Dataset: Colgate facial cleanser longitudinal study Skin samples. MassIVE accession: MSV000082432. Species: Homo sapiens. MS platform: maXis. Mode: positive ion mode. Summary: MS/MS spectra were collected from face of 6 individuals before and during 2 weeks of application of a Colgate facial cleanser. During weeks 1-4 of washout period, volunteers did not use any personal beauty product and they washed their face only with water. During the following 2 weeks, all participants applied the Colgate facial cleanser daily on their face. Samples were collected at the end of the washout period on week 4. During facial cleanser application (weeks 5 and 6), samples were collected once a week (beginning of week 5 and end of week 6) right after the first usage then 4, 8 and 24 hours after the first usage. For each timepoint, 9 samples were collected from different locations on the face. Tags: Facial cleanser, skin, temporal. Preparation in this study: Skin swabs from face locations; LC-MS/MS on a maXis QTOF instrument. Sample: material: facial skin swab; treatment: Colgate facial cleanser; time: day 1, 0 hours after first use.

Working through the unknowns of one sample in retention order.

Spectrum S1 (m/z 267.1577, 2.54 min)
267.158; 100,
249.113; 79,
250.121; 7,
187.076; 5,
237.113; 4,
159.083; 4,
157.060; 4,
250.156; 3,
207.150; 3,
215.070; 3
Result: Best ion formula, uncertain: C15H23O4+. A better scan would help confirm this.

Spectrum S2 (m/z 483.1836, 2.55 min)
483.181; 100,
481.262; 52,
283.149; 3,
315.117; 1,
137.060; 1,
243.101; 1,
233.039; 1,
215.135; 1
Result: Ion formula C21H32NaO11+; adduct and structure open. This ion alone may not settle the call.

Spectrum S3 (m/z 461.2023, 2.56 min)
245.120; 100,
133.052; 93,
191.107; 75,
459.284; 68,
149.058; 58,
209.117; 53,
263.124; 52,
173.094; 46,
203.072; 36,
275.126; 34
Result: Ion formula C21H33O11+; adduct and structure open. A better scan would help confirm this. Much of the strong signal is not assigned to this ion.
